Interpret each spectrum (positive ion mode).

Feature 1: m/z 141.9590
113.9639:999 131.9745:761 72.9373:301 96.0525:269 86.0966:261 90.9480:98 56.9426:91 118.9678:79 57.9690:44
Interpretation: Reads as inorganic or metal-containing ion. RT = 622 s CE 30.

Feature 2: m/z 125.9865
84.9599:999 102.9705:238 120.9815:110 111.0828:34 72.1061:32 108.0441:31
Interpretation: Likely calcium adduct ion: CaC3H4NO2+. RT = 621 s CE 30.

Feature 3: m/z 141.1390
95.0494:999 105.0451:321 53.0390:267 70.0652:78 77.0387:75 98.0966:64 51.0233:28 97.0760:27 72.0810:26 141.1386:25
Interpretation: Ion C8H17N2+, likely [M+H]+ of C8H16N2; structure open. Much of the strong signal is not assigned to this ion. The spectrum may be mixed. RT = 622 s CE 30.

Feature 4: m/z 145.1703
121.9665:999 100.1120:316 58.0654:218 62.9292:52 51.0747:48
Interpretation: Best ion formula, uncertain: C8H21N2+. Much of the strong signal is not assigned to this ion. The spectrum may be mixed. RT = 622 s CE 30.

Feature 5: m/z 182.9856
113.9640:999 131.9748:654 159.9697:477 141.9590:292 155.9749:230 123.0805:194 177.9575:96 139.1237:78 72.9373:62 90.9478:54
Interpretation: Reads as inorganic or metal-containing ion. RT = 621 s CE 30.

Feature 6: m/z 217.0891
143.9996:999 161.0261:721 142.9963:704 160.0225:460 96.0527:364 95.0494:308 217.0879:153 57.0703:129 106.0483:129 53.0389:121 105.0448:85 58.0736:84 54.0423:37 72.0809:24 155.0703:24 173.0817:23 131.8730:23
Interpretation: Likely magnesium adduct ion: MgC4H16N3O4Na+. RT = 622 s CE 30.

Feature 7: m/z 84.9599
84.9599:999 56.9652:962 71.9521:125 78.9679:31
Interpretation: Reads as inorganic or metal-containing ion. A better scan would help confirm this. RT = 621 s CE 30.

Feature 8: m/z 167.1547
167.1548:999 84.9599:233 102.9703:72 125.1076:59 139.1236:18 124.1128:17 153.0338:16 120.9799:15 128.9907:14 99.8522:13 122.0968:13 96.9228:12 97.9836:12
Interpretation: Best ion formula, uncertain: C10H19N2+. The spectrum may be mixed. RT = 623 s CE 30.

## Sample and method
Acquired on: Thermo Q Exactive Plus Orbitrap
Study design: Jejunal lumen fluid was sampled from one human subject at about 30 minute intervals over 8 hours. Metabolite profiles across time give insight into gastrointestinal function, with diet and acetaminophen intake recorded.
This injection: method: HILIC, positive mode; run type: pooled QC; material: Jejunum
Data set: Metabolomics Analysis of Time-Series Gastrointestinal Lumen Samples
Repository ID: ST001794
